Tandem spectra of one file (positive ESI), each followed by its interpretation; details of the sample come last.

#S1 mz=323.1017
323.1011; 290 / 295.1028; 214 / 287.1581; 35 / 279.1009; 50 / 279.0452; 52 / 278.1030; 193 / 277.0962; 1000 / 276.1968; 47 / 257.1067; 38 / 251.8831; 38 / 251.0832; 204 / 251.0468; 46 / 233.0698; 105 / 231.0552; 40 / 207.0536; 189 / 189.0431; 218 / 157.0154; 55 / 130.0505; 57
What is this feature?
Best ion formula, uncertain: C18H15N2O4+. This scan alone may not settle the call. It comes off at 88 s.
Peak formulas, by exact mass: 130.0505 = C5H8NO3+; 207.0536 = C13H7N2O+; 233.0698 = C15H9N2O+ (C3H6O3 lost); 251.0832 = C15H11N2O2+ (C3H4O2 lost); 277.0962 = C17H13N2O2+ (CH2O2 lost); 323.1011 = C18H15N2O4+ precursor

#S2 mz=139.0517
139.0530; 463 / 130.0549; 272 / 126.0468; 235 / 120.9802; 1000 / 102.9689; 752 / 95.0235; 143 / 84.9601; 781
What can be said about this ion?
Likely inorganic or metal-containing ion. It comes off at 89 s.

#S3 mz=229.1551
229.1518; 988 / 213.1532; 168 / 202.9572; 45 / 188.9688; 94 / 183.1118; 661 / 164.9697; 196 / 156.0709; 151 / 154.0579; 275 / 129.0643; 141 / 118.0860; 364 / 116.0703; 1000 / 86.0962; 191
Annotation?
Precursor loses C2H6O to 183.1118. Small ions: 118.0860 C5H12NO2+, 116.0703 C5H10NO2+, 86.0962 C5H12N+. Possible markers: 86.0962 (leucine or isoleucine immonium). Tentative formulas, best first: C11H21N2O3+ (59% of fragment height). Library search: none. It comes off at 90 s.

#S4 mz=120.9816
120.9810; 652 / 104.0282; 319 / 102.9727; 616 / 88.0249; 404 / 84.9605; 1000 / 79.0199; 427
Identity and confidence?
Likely inorganic or metal-containing ion. This scan alone may not settle the call. It comes off at 95 s.

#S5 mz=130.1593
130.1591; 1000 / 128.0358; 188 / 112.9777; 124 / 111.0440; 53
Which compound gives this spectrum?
Best ion formula, uncertain: C8H20N+. It comes off at 96 s.

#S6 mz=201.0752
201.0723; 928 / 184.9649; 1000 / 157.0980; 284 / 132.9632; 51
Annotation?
Likely inorganic or metal-containing ion. This scan alone may not settle the call. It comes off at 99 s.

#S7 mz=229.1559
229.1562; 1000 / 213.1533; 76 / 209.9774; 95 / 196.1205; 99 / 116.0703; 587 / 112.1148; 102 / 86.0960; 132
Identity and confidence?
Likely formula C11H20N2O3 ([M+H]+, ion C11H21N2O3+). Likely class: Carboxylic acids and derivatives. This scan alone may not settle the call. It comes off at 102 s.
Peak formulas, by exact mass: 86.0960 = C5H12N+; 116.0703 = C5H10NO2+; 229.1562 = C11H21N2O3+ precursor

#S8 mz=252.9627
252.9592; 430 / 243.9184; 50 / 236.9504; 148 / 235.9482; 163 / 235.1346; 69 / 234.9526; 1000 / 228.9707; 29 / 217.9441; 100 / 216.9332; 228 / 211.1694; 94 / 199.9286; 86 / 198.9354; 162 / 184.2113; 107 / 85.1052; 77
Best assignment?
Likely inorganic or metal-containing ion. It comes off at 102 s.

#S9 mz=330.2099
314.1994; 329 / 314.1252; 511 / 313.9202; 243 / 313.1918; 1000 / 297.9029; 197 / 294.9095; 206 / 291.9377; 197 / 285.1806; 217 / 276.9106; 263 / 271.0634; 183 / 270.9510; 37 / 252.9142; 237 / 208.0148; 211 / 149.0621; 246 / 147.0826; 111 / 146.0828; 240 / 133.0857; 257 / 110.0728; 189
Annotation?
Best ion formula, uncertain: C20H28NO3+. This scan alone may not settle the call. Much of the strong signal is not assigned to this ion. It comes off at 110 s.

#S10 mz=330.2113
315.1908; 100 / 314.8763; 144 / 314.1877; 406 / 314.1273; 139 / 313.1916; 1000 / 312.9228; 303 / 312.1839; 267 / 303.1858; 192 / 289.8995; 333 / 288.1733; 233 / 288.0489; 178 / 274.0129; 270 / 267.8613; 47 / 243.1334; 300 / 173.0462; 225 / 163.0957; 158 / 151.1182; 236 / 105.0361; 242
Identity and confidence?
Best ion formula, uncertain: C13H32NO8+. Another ion of the same compound would help confirm this. Much of the strong signal is not assigned to this ion. It comes off at 112 s.

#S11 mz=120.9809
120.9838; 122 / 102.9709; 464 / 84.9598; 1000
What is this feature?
Likely inorganic or metal-containing ion. This scan alone may not settle the call. It comes off at 112 s.

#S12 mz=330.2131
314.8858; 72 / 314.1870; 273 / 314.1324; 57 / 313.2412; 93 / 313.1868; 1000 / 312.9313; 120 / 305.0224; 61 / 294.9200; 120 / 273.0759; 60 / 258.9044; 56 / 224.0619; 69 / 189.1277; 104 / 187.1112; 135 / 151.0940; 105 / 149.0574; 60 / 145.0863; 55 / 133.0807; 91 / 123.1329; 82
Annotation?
Best ion formula, uncertain: C13H32NO8+. Another ion of the same compound would help confirm this. It comes off at 114 s.
Peak formulas, by exact mass: 145.0863 = C7H13O3+; 313.1868 = C13H29O8+ (NH3 lost)

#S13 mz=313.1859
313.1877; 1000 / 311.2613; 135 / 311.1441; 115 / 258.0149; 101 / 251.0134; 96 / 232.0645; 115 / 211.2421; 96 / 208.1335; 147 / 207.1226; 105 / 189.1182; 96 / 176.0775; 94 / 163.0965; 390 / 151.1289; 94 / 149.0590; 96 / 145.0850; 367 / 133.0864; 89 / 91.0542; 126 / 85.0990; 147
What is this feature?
Best ion formula, uncertain: C13H29O8+. It comes off at 116 s.

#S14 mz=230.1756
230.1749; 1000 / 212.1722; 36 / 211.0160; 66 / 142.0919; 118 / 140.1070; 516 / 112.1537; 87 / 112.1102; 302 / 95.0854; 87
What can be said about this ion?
Likely formula C12H23NO3 ([M+H]+, ion C12H24NO3+). It comes off at 117 s.
Structure candidates for C12H23NO3 [M+H]+, most likely first: 20% 3-[2-(3-methoxypropoxy)ethyl]azepan-2-one, COCCCOCCC1CCCCNC1=O; 80% none of these
Peak formulas, by exact mass: 95.0854 = C7H11+; 140.1070 = C8H14NO+ (C4H10O2 lost); 230.1749 = C12H24NO3+ precursor

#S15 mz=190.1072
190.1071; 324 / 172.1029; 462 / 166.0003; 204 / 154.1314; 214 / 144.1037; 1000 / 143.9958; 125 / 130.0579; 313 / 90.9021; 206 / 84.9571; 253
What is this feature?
Best ion formula, uncertain: C8H16NO4+. It comes off at 119 s.

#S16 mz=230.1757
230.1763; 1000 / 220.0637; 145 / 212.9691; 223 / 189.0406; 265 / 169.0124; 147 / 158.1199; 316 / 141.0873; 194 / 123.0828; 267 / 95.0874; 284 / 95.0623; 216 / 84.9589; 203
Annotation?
Composition C12H24NO3+; not identified further. This scan alone may not settle the call. Much of the strong signal is not assigned to this ion. It comes off at 122 s.

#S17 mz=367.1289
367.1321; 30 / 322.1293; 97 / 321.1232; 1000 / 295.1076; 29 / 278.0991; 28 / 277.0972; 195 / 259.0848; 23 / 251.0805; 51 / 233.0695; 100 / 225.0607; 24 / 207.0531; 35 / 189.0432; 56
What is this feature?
Precursor loses CH2O2 to 321.1232. Tentative formulas, best first: C20H19N2O5+ (95% of fragment height). If right, neutral C20H18N2O5, [M+H]+. Under C20H19N2O5+: peaks explained: 321.1232 C19H17N2O3+, 277.0972 C17H13N2O2+, 251.0805 C15H11N2O2+, 233.0695 C15H9N2O+. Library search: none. It comes off at 125 s.

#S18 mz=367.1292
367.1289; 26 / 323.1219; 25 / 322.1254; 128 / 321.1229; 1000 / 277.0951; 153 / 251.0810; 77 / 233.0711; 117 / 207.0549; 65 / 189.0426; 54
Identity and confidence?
Precursor loses CH2O2 to 321.1229. Tentative formulas, best first: C18H18F3N2O3+ (97% of fragment height). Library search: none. It comes off at 127 s.

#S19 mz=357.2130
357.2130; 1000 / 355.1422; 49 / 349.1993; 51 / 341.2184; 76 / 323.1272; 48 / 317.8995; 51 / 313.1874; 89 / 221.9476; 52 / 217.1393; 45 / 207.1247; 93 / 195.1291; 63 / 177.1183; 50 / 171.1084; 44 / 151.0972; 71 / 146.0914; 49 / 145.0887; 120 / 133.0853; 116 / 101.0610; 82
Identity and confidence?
Best ion formula, uncertain: C15H33O9+. This scan alone may not settle the call. It comes off at 130 s.

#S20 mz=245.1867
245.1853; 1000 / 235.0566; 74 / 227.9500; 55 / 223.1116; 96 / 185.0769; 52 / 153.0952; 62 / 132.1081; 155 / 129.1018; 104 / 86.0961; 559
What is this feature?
Likely formula C12H24N2O3 ([M+H]+, ion C12H25N2O3+). Likely class: Carboxylic acids and derivatives. This scan alone may not settle the call. It comes off at 133 s.
Structure candidates for C12H24N2O3 [M+H]+, most likely first: 31% Leucylleucine, CC(C)CC(N)C(=O)NC(CC(C)C)C(=O)O; 5% H-Leu-Ile-OH, CCC(C)C(NC(=O)C(N)CC(C)C)C(=O)O; 4% 2-(2-aminohexanoylamino)-4-methylpentanoic acid, CCCCC(N)C(=O)NC(CC(C)C)C(=O)O; 3% H-Ile-Leu-OH, CCC(C)C(N)C(=O)NC(CC(C)C)C(=O)O; 57% none of these
Peak formulas, by exact mass: 86.0961 = C5H12N+; 129.1018 = C6H13N2O+; 245.1853 = C12H25N2O3+ precursor

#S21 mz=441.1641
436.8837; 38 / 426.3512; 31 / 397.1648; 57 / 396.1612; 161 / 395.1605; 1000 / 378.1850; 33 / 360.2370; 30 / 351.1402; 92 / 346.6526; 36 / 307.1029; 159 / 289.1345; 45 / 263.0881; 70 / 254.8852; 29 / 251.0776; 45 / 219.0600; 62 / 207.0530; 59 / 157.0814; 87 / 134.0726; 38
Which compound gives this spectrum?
Precursor loses CH2O2 to 395.1605. Tentative formulas, best first: C27H25N2O2S+ (80% of fragment height). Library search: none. It comes off at 133 s.

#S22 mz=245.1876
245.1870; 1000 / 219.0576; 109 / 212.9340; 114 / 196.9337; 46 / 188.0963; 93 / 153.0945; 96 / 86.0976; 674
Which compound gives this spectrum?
Likely formula C12H24N2O3 ([M+H]+, ion C12H25N2O3+). Likely class: Carboxylic acids and derivatives. This scan alone may not settle the call. It comes off at 134 s.
Structure candidates for C12H24N2O3 [M+H]+, most likely first: 18% Leucylleucine, CC(C)CC(N)C(=O)NC(CC(C)C)C(=O)O; 7% H-Leu-Ile-OH, CCC(C)C(NC(=O)C(N)CC(C)C)C(=O)O; 3% H-Ile-Leu-OH, CCC(C)C(N)C(=O)NC(CC(C)C)C(=O)O; 72% none of these
Peak formulas, by exact mass: 86.0976 = C5H12N+; 245.1870 = C12H25N2O3+ precursor

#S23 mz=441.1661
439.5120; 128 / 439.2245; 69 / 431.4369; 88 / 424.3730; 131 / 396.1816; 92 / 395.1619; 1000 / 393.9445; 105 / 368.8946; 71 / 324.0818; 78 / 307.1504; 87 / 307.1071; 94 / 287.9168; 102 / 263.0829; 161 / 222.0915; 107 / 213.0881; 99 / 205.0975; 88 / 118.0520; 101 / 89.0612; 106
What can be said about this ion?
Precursor loses CH2O2 to 395.1619. Small ions: 89.0612 C4H9O2+. Tentative formulas, best first: C23H25N2O7+ (60% of fragment height). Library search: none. It comes off at 135 s.

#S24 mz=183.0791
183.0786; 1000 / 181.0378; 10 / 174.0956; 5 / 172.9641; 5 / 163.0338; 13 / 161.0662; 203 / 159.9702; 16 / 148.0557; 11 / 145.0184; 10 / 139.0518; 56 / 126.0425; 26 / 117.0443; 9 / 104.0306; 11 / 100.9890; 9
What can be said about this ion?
Likely inorganic or metal-containing ion. This scan alone may not settle the call. It comes off at 136 s.

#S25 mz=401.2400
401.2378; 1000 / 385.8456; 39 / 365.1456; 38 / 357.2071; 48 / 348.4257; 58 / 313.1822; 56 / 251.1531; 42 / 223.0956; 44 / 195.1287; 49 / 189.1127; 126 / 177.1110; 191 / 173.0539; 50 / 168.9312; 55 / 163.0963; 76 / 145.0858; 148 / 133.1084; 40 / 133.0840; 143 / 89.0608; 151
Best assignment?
Composition C17H37O10+; not identified further. This scan alone may not settle the call. It comes off at 140 s.

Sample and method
Species: Homo sapiens
Instrument: maXis
Run details: clinical group: healthy; method: C18 reverse phase, ESI positive, maXis; material: facial skin swab; extract: ethanol-water 1:1
Study: Shiseido skin samples
